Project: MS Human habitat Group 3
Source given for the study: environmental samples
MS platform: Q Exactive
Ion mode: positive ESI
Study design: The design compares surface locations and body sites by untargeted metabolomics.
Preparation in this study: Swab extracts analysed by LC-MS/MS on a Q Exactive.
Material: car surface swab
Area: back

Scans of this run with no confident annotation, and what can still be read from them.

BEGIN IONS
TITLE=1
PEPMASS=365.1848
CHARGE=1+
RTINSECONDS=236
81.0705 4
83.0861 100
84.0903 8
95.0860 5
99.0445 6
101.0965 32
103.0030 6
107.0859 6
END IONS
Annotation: Low-mass fragments fit 107.0859 C8H11+, 103.0030 C3H3O4+, 101.0965 C6H13O+, 99.0445 C5H7O2+, 83.0861 C6H11+. Tentative formulas, best first: C22H25N2O3+, score 0.13. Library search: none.

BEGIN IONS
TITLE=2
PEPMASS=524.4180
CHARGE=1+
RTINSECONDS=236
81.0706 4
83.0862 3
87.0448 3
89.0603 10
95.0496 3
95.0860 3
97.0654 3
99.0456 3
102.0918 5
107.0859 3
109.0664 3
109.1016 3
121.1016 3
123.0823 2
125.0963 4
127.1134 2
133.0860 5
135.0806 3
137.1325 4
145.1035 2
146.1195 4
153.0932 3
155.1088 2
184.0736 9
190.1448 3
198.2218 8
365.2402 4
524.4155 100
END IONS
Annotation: Low-mass fragments fit 137.1325 C10H17+, 121.1016 C9H13+, 109.1016 C8H13+, 107.0859 C8H11+, 102.0918 C5H12NO+, 97.0654 C6H9O+, 95.0860 C7H11+, 95.0496 C6H7O+, 89.0603 C4H9O2+, 87.0448 C4H7O2+, 83.0862 C6H11+, 81.0706 C6H9+. Often a marker: 89.0603 (polyethylene glycol unit); isomers are possible. Formula: undetermined. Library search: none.

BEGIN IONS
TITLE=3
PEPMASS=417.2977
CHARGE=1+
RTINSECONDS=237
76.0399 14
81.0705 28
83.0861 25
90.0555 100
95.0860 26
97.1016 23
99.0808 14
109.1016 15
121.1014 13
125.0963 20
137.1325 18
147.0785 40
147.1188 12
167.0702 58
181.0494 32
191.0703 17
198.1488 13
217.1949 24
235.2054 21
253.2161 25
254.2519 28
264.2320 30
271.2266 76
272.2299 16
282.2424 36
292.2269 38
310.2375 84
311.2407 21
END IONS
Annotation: Low-mass fragments fit 137.1325 C10H17+, 121.1014 C9H13+, 109.1016 C8H13+, 99.0808 C6H11O+, 97.1016 C7H13+, 95.0860 C7H11+, 90.0555 C3H8NO2+, 83.0861 C6H11+, 81.0705 C6H9+, 76.0399 C2H6NO2+. Formula: undetermined. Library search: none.

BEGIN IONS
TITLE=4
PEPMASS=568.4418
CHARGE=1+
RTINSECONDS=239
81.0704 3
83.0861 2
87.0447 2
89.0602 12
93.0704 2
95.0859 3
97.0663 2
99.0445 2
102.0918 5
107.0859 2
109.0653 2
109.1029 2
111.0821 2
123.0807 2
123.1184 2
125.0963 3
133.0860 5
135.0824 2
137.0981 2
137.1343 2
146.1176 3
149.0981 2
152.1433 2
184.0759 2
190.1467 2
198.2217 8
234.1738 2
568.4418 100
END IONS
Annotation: Tentative formulas, best first: C29H62NO9+, score 0.68. Assuming C29H62NO9+: peaks explained: 198.2217 C13H28N+, 184.0759 C12H10NO+, 152.1433 C10H18N+, 109.0653 C7H9O+, 107.0859 C8H11+, 99.0445 C5H7O2+, 95.0859 C7H11+, 93.0704 C7H9+, 89.0602 C4H9O2+, 87.0447 C4H7O2+, 83.0861 C6H11+, 81.0704 C6H9+. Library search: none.

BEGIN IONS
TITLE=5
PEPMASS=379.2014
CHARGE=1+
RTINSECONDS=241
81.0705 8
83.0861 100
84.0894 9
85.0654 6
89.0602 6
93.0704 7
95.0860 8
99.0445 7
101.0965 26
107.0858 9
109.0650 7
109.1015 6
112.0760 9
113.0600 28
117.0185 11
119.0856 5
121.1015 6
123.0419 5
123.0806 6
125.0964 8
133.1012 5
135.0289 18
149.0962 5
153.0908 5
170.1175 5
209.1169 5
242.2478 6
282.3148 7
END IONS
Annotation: Low-mass fragments fit 121.1015 C9H13+, 113.0600 C6H9O2+, 112.0760 C6H10NO+, 109.1015 C8H13+, 109.0650 C7H9O+, 107.0858 C8H11+, 101.0965 C6H13O+, 99.0445 C5H7O2+, 95.0860 C7H11+, 93.0704 C7H9+, 89.0602 C4H9O2+, 85.0654 C5H9O+, 83.0861 C6H11+, 81.0705 C6H9+. Tentative formulas, best first: C23H27N2O3+, score 0.40. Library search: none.

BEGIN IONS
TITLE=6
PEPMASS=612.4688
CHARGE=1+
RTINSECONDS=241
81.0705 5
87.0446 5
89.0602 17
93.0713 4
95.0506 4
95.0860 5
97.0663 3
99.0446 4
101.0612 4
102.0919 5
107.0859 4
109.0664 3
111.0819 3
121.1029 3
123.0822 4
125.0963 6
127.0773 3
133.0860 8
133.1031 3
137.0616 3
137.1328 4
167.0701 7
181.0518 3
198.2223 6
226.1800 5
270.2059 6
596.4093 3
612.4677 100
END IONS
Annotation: Low-mass fragments fit 137.1328 C10H17+, 107.0859 C8H11+, 102.0919 C5H12NO+, 99.0446 C5H7O2+, 95.0860 C7H11+, 89.0602 C4H9O2+, 87.0446 C4H7O2+, 81.0705 C6H9+. Often a marker: 89.0602 (polyethylene glycol unit); isomers are possible. Formula: undetermined. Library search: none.

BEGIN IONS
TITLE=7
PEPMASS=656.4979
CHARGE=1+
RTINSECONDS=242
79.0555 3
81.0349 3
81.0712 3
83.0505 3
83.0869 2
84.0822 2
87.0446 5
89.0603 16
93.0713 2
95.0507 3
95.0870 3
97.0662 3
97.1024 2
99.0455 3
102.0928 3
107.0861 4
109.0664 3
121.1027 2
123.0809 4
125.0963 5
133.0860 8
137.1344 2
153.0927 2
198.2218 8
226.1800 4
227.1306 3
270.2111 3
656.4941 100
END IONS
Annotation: Low-mass fragments fit 107.0861 C8H11+, 89.0603 C4H9O2+, 87.0446 C4H7O2+. Often a marker: 89.0603 (polyethylene glycol unit); isomers are possible. Formula: undetermined. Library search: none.

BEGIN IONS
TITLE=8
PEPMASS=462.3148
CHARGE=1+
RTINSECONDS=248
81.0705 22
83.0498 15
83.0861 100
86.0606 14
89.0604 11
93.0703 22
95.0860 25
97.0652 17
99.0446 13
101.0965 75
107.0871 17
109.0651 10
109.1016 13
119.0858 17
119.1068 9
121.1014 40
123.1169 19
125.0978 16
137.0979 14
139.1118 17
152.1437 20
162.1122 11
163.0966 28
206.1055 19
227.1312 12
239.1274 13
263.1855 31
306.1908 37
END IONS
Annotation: Low-mass fragments fit 152.1437 C10H18N+, 123.1169 C9H15+, 121.1014 C9H13+, 119.1068 C6H15O2+, 119.0858 C9H11+, 109.1016 C8H13+, 109.0651 C7H9O+, 101.0965 C6H13O+, 99.0446 C5H7O2+, 97.0652 C6H9O+, 95.0860 C7H11+, 93.0703 C7H9+, 89.0604 C4H9O2+, 86.0606 C4H8NO+, 83.0861 C6H11+, 83.0498 C5H7O+, 81.0705 C6H9+. Formula: undetermined. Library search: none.
